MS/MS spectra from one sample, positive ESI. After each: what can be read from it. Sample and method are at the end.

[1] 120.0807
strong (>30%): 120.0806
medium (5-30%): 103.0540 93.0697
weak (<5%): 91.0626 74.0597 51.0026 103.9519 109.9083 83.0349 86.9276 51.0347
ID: Ion formula C8H10N+; adduct and structure open. A better scan would help confirm this. Confidence 0.98. Eluted at 3.8 min.
Annotated peaks: 93.0697 C7H9+; 103.0540 C8H7+; 120.0806 C8H10N+ (precursor)

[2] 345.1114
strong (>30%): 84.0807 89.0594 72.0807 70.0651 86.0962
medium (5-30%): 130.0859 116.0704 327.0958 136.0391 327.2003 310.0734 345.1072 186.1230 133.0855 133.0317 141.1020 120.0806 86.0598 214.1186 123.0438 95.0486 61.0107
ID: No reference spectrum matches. Formula: undetermined. Losses from the precursor: H2O + NH3 to 310.0734. Low-mass fragments fit 141.1020 C7H13N2O+, 133.0855 C6H13O3+, 130.0859 C6H12NO2+, 123.0438 C7H7O2+, 120.0806 C8H10N+, 116.0704 C5H10NO2+, 89.0594 C4H9O2+, 86.0962 C5H12N+, 86.0598 C4H8NO+, 84.0807 C5H10N+, 72.0807 C4H10N+, 70.0651 C4H8N+. Eluted at 3.8 min.

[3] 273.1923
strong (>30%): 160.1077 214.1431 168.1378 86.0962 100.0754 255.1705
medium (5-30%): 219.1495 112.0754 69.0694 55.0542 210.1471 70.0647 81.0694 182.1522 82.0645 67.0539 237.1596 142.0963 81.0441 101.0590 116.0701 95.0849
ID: C12H25N4O3+; most likely C12H24N4O3 as [M+H]+. No structure assigned. Likely class: Carboxylic acids and derivatives. Confidence 0.81. Eluted at 3.8 min.
Chance of each structure for C12H24N4O3 [M+H]+: CCC(C)C(NC(=O)CCCCNC(=N)N)C(=O)O (in silico), p=0.14; CC(C)CC(NC(=O)CCCCNC(=N)N)C(=O)O (in silico), p=0.05; other, p=0.81
Annotated peaks: 55.0542 C4H7+; 67.0539 C5H7+; 69.0694 C5H9+; 70.0647 C4H8N+; 81.0441 C4H5N2+; 81.0694 C6H9+; 82.0645 C5H8N+; 86.0962 C5H12N+; 95.0849 C7H11+; 100.0754 C5H10NO+; 101.0590 C5H9O2+; 112.0754 C6H10NO+; 116.0701 C5H10NO2+; 142.0963 C6H12N3O+; 160.1077 C6H14N3O2+; 168.1378 C10H18NO+; 210.1471 C10H18N4O+•; 214.1431 C11H20NO3+

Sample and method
Sample origin: Mus musculus
Acquired on: Q Exactive
Extract: 70% methanol
Genotype: heterozygous Baat knockout
Material: feces
Dataset: BAAT knockout mouse metabolome
